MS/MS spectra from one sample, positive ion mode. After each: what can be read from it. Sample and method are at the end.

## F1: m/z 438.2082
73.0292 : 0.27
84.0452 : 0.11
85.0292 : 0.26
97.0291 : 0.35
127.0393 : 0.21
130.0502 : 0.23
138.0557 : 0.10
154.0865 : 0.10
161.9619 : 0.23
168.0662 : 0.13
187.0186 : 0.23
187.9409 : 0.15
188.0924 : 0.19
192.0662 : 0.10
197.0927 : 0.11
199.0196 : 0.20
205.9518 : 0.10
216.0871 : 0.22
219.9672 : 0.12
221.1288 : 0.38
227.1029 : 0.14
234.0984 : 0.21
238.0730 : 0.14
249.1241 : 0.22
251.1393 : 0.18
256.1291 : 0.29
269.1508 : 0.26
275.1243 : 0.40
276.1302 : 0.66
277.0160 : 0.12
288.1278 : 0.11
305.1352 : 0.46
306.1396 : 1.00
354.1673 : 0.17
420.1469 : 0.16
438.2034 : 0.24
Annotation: Ion formula probably C17H32N3O10+. This ion alone may not settle the call. It comes off at 2.6 min.
Assigned peaks: m/z 73.0292 C3H5O2+ | m/z 84.0452 C4H6NO+ | m/z 85.0292 C4H5O2+ | m/z 97.0291 C5H5O2+ | m/z 127.0393 C6H7O3+ | m/z 130.0502 C5H8NO3+ | m/z 138.0557 C7H8NO2+ | m/z 154.0865 C8H12NO2+ | m/z 168.0662 C8H10NO3+ | m/z 188.0924 C8H14NO4+ | m/z 192.0662 C10H10NO3+ | m/z 197.0927 C9H13N2O3+ | m/z 216.0871 C9H14NO5+ | m/z 221.1288 C12H17N2O2+ | m/z 227.1029 C10H15N2O4+ | m/z 234.0984 C9H16NO6+ | m/z 238.0730 C11H12NO5+ | m/z 269.1508 C13H21N2O4+ (loss of C4H11NO6) | m/z 275.1243 C11H19N2O6+ (loss of C6H13NO4) | m/z 305.1352 C12H21N2O7+ (loss of C5H11NO3) | m/z 354.1673 C16H24N3O6+ (loss of CH8O4)

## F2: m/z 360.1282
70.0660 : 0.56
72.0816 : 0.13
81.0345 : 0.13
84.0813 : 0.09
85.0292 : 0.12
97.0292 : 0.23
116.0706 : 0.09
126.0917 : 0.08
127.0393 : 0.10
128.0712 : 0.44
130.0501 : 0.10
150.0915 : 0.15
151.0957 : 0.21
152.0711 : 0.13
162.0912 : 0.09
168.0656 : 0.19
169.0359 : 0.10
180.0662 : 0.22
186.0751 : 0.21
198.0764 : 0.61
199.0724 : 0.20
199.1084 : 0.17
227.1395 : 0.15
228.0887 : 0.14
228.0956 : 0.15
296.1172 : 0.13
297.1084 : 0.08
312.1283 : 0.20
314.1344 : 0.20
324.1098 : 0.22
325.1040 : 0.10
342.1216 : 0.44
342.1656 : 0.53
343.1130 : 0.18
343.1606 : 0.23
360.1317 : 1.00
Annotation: Ion formula probably C15H22NO9+. This ion alone may not settle the call. It comes off at 2.6 min.
Assigned peaks: m/z 70.0660 C4H8N+ | m/z 72.0816 C4H10N+ | m/z 81.0345 C5H5O+ | m/z 84.0813 C5H10N+ | m/z 85.0292 C4H5O2+ | m/z 97.0292 C5H5O2+ | m/z 116.0706 C5H10NO2+ | m/z 126.0917 C7H12NO+ | m/z 127.0393 C6H7O3+ | m/z 128.0712 C6H10NO2+ | m/z 130.0501 C5H8NO3+ | m/z 150.0915 C9H12NO+ | m/z 152.0711 C8H10NO2+ | m/z 162.0912 C10H12NO+ (loss of C5H10O8) | m/z 168.0656 C8H10NO3+ (loss of C7H12O6) | m/z 169.0359 C4H9O7+ (loss of C11H13NO2) | m/z 180.0662 C9H10NO3+ (loss of C6H12O6) | m/z 198.0764 C9H12NO4+ (loss of C6H10O5) | m/z 228.0887 C10H14NO5+ (loss of C5H8O4) | m/z 324.1098 C15H18NO7+ (loss of 2 H2O) | m/z 360.1317 C15H22NO9+ (precursor)

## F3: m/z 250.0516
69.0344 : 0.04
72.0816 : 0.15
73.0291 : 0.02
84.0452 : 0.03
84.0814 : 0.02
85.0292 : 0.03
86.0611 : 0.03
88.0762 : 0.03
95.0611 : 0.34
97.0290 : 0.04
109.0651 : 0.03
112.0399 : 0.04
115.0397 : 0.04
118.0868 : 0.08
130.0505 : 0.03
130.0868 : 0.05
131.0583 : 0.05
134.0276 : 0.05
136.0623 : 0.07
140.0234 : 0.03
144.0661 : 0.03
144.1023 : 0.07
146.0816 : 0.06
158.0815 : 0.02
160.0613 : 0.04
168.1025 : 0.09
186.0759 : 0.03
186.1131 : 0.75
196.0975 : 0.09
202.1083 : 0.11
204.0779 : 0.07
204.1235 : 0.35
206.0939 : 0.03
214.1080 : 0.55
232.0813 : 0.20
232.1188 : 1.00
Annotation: Low-mass fragments fit 146.0816 C6H12NO3+, 136.0623 C5H6N5+, 118.0868 C5H12NO2+, 95.0611 C5H7N2+, 72.0816 C4H10N+. Formula: undetermined. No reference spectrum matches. It comes off at 2.6 min.

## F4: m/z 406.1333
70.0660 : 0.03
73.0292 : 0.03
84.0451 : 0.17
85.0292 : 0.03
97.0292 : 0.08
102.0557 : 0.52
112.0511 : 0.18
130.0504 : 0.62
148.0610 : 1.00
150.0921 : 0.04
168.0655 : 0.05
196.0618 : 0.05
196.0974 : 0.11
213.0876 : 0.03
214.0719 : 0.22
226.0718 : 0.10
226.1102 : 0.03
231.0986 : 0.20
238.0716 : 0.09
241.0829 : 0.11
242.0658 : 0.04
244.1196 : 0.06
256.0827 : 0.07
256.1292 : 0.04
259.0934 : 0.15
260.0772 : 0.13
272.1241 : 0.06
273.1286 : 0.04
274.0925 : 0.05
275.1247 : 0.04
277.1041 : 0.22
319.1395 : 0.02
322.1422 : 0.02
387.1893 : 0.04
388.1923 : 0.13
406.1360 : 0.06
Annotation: Mass differences fit C6H10O4 to 260.0772. Low-mass fragments fit 130.0504 C5H8NO3+, 112.0511 C4H6N3O+, 102.0557 C4H8NO2+, 97.0292 C5H5O2+, 84.0451 C4H6NO+. Commonly read as 84.0451 (glutamate or glutamine fragment), though other structures fit. Formula: undetermined. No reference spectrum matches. It comes off at 2.6 min.

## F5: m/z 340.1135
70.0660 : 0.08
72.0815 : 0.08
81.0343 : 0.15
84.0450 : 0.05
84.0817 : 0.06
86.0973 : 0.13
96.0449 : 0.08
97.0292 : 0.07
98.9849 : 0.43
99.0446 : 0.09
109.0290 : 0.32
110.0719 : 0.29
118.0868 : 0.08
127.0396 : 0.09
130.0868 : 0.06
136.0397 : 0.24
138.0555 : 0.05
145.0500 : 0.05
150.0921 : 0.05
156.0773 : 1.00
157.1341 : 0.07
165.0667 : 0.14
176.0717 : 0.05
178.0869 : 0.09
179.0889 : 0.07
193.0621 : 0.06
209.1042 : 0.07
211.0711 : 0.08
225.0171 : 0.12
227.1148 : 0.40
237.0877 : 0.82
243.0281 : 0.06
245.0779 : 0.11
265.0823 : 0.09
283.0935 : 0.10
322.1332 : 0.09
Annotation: Low-mass fragments fit 157.1341 C8H17N2O+, 156.0773 C6H10N3O2+, 150.0921 C9H12NO+, 130.0868 C6H12NO2+, 127.0396 C6H7O3+, 118.0868 C5H12NO2+, 110.0719 C5H8N3+, 109.0290 C6H5O2+, 99.0446 C5H7O2+, 97.0292 C5H5O2+, 96.0449 C5H6NO+, 86.0973 C5H12N+, 84.0817 C5H10N+, 81.0343 C5H5O+, 72.0815 C4H10N+, 70.0660 C4H8N+. Commonly read as 110.0719 (histidine immonium), though other structures fit. Formula: undetermined. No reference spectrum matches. It comes off at 2.6 min.

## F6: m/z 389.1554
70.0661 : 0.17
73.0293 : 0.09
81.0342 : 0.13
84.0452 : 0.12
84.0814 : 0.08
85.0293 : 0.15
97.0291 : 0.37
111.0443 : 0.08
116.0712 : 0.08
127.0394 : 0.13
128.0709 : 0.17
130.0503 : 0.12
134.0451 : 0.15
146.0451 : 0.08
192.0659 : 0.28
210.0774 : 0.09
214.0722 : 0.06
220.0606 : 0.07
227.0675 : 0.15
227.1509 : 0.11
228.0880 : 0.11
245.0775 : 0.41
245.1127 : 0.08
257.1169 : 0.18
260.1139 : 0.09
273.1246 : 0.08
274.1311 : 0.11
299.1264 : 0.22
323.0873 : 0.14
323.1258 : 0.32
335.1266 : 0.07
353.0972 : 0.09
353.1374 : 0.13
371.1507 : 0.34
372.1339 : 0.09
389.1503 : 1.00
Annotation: Mass differences fit C5H7NO3 to 260.1139. Low-mass fragments fit 130.0503 C5H8NO3+, 128.0709 C6H10NO2+, 127.0394 C6H7O3+, 116.0712 C5H10NO2+, 111.0443 C6H7O2+, 97.0291 C5H5O2+, 85.0293 C4H5O2+, 84.0814 C5H10N+, 84.0452 C4H6NO+, 81.0342 C5H5O+, 73.0293 C3H5O2+. Commonly read as 84.0814 (lysine or pipecolate immonium), 84.0452 (glutamate or glutamine fragment), though other structures fit. Formula: undetermined. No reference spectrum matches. It comes off at 2.6 min.

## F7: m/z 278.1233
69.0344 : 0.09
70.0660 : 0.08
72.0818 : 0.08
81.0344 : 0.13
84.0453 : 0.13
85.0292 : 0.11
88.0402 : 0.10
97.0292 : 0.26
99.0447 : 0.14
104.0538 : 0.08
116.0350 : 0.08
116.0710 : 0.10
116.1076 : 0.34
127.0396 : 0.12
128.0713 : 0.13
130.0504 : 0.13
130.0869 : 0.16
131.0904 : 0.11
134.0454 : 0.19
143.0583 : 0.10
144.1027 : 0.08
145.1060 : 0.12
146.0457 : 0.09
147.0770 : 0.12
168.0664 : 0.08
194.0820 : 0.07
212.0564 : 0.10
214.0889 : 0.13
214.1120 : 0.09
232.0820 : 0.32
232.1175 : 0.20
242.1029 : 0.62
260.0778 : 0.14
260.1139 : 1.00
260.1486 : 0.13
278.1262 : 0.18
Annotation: C11H20NO7+; most likely C11H19NO7 as [M+H]+. No structure assigned. A better scan would help confirm this. It comes off at 2.6 min.
Assigned peaks: m/z 69.0344 C4H5O+ | m/z 70.0660 C4H8N+ | m/z 72.0818 C4H10N+ | m/z 81.0344 C5H5O+ (loss of C6H15NO6) | m/z 84.0453 C4H6NO+ (loss of C7H14O6) | m/z 85.0292 C4H5O2+ (loss of C7H15NO5) | m/z 88.0402 C3H6NO2+ (loss of C8H14O5) | m/z 97.0292 C5H5O2+ (loss of C6H15NO5) | m/z 99.0447 C5H7O2+ (loss of C6H13NO5) | m/z 116.0350 C4H6NO3+ (loss of C7H14O4) | m/z 116.0710 C5H10NO2+ (loss of C6H10O5) | m/z 116.1076 C6H14NO+ (loss of C5H6O6) | m/z 127.0396 C6H7O3+ (loss of C5H13NO4) | m/z 128.0713 C6H10NO2+ (loss of C5H10O5) | m/z 130.0504 C5H8NO3+ (loss of C6H12O4) | m/z 130.0869 C6H12NO2+ (loss of C5H8O5) | m/z 134.0454 C4H8NO4+ (loss of C7H12O3) | m/z 144.1027 C7H14NO2+ (loss of C4H6O5) | m/z 146.0457 C5H8NO4+ (loss of C6H12O3) | m/z 168.0664 C8H10NO3+ (loss of C3H10O4) | m/z 194.0820 C10H12NO3+ (loss of CH8O4) | m/z 212.0564 C9H10NO5+ (loss of C2H10O2) | m/z 232.0820 C9H14NO6+ (loss of C2H6O) | m/z 242.1029 C11H16NO5+ (loss of 2 H2O) | m/z 260.1139 C11H18NO6+ (loss of H2O) | m/z 278.1262 C11H20NO7+ (precursor)

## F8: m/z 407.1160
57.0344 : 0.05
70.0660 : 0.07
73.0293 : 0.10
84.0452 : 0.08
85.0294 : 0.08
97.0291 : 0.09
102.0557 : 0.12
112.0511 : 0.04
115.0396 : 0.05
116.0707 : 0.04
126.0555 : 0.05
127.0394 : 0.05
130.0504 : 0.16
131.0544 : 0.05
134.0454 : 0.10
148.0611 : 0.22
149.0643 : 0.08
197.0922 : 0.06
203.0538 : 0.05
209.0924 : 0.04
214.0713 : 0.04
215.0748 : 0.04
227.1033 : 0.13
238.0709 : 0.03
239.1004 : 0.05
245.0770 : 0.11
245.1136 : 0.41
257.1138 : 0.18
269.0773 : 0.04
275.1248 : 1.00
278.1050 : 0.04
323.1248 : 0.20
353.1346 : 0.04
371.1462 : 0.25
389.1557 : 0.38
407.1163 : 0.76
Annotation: Low-mass fragments fit 148.0611 C5H10NO4+, 130.0504 C5H8NO3+, 115.0396 C5H7O3+, 102.0557 C4H8NO2+, 97.0291 C5H5O2+, 85.0294 C4H5O2+, 84.0452 C4H6NO+, 73.0293 C3H5O2+, 70.0660 C4H8N+. Formula: undetermined. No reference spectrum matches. It comes off at 2.6 min.

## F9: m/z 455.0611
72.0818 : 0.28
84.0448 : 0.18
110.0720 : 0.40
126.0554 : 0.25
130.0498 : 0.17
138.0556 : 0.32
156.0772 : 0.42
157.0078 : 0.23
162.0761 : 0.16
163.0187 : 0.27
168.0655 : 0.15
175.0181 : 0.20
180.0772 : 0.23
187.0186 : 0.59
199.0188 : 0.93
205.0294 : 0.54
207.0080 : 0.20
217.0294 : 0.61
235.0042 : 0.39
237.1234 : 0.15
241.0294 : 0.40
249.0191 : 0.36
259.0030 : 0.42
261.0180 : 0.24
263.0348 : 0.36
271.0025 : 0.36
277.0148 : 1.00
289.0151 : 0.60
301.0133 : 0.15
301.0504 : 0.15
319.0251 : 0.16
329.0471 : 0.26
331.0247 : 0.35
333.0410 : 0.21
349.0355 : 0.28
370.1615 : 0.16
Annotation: Low-mass fragments fit 156.0772 C6H10N3O2+, 138.0556 C7H8NO2+, 126.0554 C6H8NO2+, 110.0720 C5H8N3+, 84.0448 C4H6NO+. Commonly read as 110.0720 (histidine immonium), 84.0448 (glutamate or glutamine fragment), though other structures fit. Formula: undetermined. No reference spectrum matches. It comes off at 2.6 min.

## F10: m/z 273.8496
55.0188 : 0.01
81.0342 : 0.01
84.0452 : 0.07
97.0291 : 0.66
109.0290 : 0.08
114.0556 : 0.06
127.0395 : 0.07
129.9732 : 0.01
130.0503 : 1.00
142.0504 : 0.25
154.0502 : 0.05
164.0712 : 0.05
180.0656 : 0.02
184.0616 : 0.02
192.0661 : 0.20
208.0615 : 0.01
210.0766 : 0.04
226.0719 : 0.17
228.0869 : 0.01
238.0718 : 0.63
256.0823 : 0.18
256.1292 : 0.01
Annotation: Formula: undetermined. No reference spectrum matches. It comes off at 2.6 min.

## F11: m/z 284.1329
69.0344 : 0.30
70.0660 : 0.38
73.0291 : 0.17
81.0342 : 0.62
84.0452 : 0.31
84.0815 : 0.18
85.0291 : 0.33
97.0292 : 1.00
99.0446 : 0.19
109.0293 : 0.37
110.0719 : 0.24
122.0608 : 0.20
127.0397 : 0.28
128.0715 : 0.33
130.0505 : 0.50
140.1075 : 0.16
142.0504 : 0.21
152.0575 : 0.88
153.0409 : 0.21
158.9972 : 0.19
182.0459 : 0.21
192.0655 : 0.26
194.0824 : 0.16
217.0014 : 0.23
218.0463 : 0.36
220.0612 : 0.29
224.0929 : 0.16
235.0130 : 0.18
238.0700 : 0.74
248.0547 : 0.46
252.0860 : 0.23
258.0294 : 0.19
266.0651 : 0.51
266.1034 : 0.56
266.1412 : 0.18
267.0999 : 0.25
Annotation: Low-mass fragments fit 142.0504 C6H8NO3+, 140.1075 C8H14NO+, 130.0505 C5H8NO3+, 128.0715 C6H10NO2+, 127.0397 C6H7O3+, 122.0608 C7H8NO+, 110.0719 C5H8N3+, 109.0293 C6H5O2+, 99.0446 C5H7O2+, 97.0292 C5H5O2+, 85.0291 C4H5O2+, 84.0815 C5H10N+, 84.0452 C4H6NO+, 81.0342 C5H5O+, 73.0291 C3H5O2+, 70.0660 C4H8N+, 69.0344 C4H5O+. Commonly read as 110.0719 (histidine immonium), 84.0815 (lysine or pipecolate immonium), 84.0452 (glutamate or glutamine fragment), though other structures fit. Formula: undetermined. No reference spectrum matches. It comes off at 2.6 min.

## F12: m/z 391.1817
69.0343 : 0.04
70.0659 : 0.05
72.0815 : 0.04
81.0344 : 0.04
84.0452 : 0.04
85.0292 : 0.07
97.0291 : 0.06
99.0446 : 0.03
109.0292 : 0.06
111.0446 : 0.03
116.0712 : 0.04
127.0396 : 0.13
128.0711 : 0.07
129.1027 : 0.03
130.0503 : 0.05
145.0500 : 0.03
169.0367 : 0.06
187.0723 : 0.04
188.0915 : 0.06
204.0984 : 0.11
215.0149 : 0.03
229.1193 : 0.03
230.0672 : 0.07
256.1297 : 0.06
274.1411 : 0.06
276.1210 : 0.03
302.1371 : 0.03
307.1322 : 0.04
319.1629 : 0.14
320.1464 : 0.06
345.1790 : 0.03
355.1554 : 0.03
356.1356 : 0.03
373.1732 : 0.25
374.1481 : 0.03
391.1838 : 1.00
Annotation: Ion formula probably C15H27N4O8+. This ion alone may not settle the call. It comes off at 2.6 min.
Assigned peaks: m/z 69.0343 C4H5O+ | m/z 70.0659 C4H8N+ | m/z 72.0815 C4H10N+ | m/z 81.0344 C5H5O+ | m/z 84.0452 C4H6NO+ | m/z 85.0292 C4H5O2+ | m/z 97.0291 C5H5O2+ | m/z 99.0446 C5H7O2+ | m/z 109.0292 C6H5O2+ | m/z 111.0446 C6H7O2+ | m/z 116.0712 C5H10NO2+ | m/z 127.0396 C6H7O3+ | m/z 128.0711 C6H10NO2+ | m/z 129.1027 C6H13N2O+ | m/z 130.0503 C5H8NO3+ | m/z 145.0500 C6H9O4+ | m/z 169.0367 C5H5N4O3+ | m/z 187.0723 C7H11N2O4+ | m/z 204.0984 C7H14N3O4+ (loss of C8H13NO4) | m/z 229.1193 C10H17N2O4+ (loss of C5H10N2O4) | m/z 230.0672 C9H12NO6+ (loss of C6H15N3O2) | m/z 256.1297 C11H18N3O4+ (loss of C4H9NO4) | m/z 274.1411 C11H20N3O5+ (loss of C4H7NO3) | m/z 276.1210 C10H18N3O6+ (loss of C5H9NO2) | m/z 319.1629 C12H23N4O6+ (loss of C3H4O2) | m/z 320.1464 C12H22N3O7+ (loss of C3H5NO) | m/z 345.1790 C14H25N4O6+ (loss of CH2O2) | m/z 373.1732 C15H25N4O7+ (loss of H2O) | m/z 391.1838 C15H27N4O8+ (precursor)

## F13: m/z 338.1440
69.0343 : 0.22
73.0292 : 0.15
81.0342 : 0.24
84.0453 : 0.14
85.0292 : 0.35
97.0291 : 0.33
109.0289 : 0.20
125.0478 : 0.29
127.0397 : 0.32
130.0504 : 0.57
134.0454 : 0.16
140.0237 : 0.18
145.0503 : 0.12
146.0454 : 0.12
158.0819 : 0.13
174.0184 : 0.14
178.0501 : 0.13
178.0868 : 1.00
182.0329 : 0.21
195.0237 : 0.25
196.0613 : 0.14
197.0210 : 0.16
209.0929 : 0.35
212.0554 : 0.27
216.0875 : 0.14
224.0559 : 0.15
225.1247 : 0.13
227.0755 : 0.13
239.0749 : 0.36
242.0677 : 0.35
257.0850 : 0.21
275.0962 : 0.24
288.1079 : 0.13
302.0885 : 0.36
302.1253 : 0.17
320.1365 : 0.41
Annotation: Mass differences fit 2 H2O to 302.1253, C6H12O6 to 158.0819. Low-mass fragments fit 158.0819 C7H12NO3+, 145.0503 C6H9O4+, 130.0504 C5H8NO3+, 127.0397 C6H7O3+, 109.0289 C6H5O2+, 97.0291 C5H5O2+, 85.0292 C4H5O2+, 84.0453 C4H6NO+, 81.0342 C5H5O+, 73.0292 C3H5O2+, 69.0343 C4H5O+. Formula: undetermined. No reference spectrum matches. It comes off at 2.6 min.

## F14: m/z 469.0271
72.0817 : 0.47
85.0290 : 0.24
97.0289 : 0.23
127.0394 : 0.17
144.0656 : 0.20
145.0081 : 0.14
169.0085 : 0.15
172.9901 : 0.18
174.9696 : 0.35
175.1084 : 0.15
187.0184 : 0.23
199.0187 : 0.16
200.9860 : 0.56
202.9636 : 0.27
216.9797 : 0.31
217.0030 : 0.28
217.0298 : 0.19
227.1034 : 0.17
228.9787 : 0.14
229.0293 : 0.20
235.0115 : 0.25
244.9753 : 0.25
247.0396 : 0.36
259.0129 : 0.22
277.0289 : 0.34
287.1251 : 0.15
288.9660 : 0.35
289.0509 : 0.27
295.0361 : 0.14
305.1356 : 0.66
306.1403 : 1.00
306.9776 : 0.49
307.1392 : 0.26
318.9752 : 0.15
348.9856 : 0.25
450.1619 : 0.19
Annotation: Mass differences fit C6H12O6 to 288.9660. Low-mass fragments fit 144.0656 C6H10NO3+, 127.0394 C6H7O3+, 97.0289 C5H5O2+, 85.0290 C4H5O2+, 72.0817 C4H10N+. Formula: undetermined. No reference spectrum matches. It comes off at 2.6 min.

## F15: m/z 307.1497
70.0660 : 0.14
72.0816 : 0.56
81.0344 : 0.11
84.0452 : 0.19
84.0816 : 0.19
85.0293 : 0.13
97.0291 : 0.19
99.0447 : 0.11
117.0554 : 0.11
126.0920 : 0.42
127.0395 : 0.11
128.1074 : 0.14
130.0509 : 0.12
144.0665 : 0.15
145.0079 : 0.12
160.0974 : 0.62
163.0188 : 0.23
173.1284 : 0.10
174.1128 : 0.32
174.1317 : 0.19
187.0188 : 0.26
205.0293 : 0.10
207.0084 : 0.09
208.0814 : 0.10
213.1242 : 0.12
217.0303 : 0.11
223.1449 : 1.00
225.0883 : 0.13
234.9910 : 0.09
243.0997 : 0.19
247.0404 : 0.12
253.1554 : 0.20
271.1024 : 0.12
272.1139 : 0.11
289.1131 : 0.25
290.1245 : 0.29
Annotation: Ion formula probably C12H23N2O7+. It comes off at 2.6 min.
Assigned peaks: m/z 70.0660 C4H8N+ | m/z 72.0816 C4H10N+ | m/z 81.0344 C5H5O+ | m/z 84.0452 C4H6NO+ | m/z 84.0816 C5H10N+ | m/z 85.0293 C4H5O2+ | m/z 97.0291 C5H5O2+ | m/z 99.0447 C5H7O2+ | m/z 117.0554 C5H9O3+ (loss of C7H14N2O4) | m/z 126.0920 C7H12NO+ (loss of C5H11NO6) | m/z 127.0395 C6H7O3+ (loss of C6H16N2O4) | m/z 128.1074 C7H14NO+ (loss of C5H9NO6) | m/z 130.0509 C5H8NO3+ (loss of C7H15NO4) | m/z 144.0665 C6H10NO3+ (loss of C6H13NO4) | m/z 160.0974 C7H14NO3+ (loss of C5H9NO4) | m/z 173.1284 C8H17N2O2+ (loss of C4H6O5) | m/z 174.1128 C8H16NO3+ (loss of C4H7NO4) | m/z 213.1242 C10H17N2O3+ (loss of C2H6O4) | m/z 225.0883 C10H13N2O4+ (loss of C2H10O3) | m/z 272.1139 C12H18NO6+ (loss of H2O + NH3) | m/z 290.1245 C12H20NO7+ (loss of NH3)

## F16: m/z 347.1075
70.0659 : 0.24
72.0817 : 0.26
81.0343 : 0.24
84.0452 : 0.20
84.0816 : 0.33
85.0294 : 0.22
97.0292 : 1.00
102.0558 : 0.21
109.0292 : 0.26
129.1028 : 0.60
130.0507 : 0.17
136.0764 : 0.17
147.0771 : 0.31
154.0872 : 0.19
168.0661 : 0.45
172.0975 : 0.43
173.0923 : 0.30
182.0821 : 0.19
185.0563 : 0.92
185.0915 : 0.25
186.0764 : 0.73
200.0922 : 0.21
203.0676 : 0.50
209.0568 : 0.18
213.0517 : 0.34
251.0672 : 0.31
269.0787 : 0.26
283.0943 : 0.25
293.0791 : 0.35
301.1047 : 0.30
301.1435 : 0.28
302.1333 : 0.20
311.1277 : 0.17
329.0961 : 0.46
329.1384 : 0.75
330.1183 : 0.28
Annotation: Mass differences fit CH2O2 to 301.1047, C6H10O5 to 185.0563. Low-mass fragments fit 173.0923 C7H13N2O3+, 172.0975 C8H14NO3+, 168.0661 C8H10NO3+, 154.0872 C8H12NO2+, 147.0771 C5H11N2O3+, 136.0764 C8H10NO+, 130.0507 C5H8NO3+, 129.1028 C6H13N2O+, 109.0292 C6H5O2+, 102.0558 C4H8NO2+, 97.0292 C5H5O2+, 85.0294 C4H5O2+, 84.0816 C5H10N+, 84.0452 C4H6NO+, 81.0343 C5H5O+, 72.0817 C4H10N+, 70.0659 C4H8N+. Commonly read as 136.0764 (tyrosine immonium), 84.0816 (lysine or pipecolate immonium), 84.0452 (glutamate or glutamine fragment), though other structures fit. Formula: undetermined. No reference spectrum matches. It comes off at 2.6 min.

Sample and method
Source given for the study: cereal vinegar sediment (food)
Instrument: Q Exactive HF-X
Study design: Untargeted LC-MS/MS profiling of the metabolite composition of cereal vinegar sediment, a precipitate from traditional grain vinegar. Runs are replicate extracts of the same sediment in positive mode; the hepatoprotective mouse study is not part of these runs.
Run details: extract: 80% methanol; material: cereal vinegar sediment; method: positive mode, HSS T3, Q Exactive HF-X
Title: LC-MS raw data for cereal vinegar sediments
Tags: cereal vinegar sediment, LC-MS
